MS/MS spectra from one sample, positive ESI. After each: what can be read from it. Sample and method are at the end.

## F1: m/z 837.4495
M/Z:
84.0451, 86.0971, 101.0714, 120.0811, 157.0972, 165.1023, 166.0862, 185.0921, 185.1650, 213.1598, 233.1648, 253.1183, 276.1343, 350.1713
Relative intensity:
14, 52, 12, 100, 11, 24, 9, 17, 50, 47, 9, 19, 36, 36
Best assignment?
Low-mass fragments fit 165.1023 C9H13N2O+, 157.0972 C7H13N2O2+, 101.0714 C4H9N2O+, 86.0971 C5H12N+. Retention 5.7 min.

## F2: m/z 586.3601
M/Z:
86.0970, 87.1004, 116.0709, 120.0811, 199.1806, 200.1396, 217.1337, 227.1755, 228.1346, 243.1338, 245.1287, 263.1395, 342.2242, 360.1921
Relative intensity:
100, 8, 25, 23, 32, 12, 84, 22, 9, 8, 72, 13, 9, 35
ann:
C5H12N+, -, C5H10NO2+, -, C11H23N2O+, C9H18N3O2+, C13H17N2O+, C12H23N2O2+, C10H18N3O3+, C11H19N2O4+, C14H17N2O2+, C14H19N2O3+, -, C19H26N3O4+
What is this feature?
Tentative composition C31H48N5O6+. The call may need more than this one scan. Retention 5.8 min.
Ranked candidates for C31H47N5O6 [M+H]+: CC(C)CC(N)C(=O)N1CCCC1C(=O)NC(CC(C)C)C(=O)N1CCCC1C(=O)NC(Cc1ccccc1)C(=O)O: 15% | CCC(C)C(NC(=O)C1CCCN1C(=O)C(N)CC(C)C)C(=O)N1CCCC1C(=O)NC(Cc1ccccc1)C(=O)O (in silico): 3% | not listed: 82%

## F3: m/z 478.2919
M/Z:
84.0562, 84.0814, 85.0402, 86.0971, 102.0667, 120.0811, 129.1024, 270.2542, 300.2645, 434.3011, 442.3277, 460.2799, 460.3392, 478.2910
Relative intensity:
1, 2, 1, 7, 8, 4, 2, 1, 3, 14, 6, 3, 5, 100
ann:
C3H6N3+, C5H10N+, C3H5N2O+, C5H12N+, C3H8N3O+, -, -, C15H32N3O+, C16H34N3O2+, C24H40N3O4+ (CO2 lost), -, C25H38N3O5+ (H2O lost), -, C25H40N3O6+ precursor
Which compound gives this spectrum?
Tentative composition C25H40N3O6+. This scan alone may not settle the call. Retention 5.7 min.

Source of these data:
Study organism: Lingulodinium
MS platform: Q Exactive
Study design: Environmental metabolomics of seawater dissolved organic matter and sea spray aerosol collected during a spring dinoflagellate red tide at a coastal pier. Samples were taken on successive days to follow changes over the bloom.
Sample: material: seawater dissolved organic matter (PPL extracted); method: positive mode; setting: coastal pier, red tide bloom
Dataset: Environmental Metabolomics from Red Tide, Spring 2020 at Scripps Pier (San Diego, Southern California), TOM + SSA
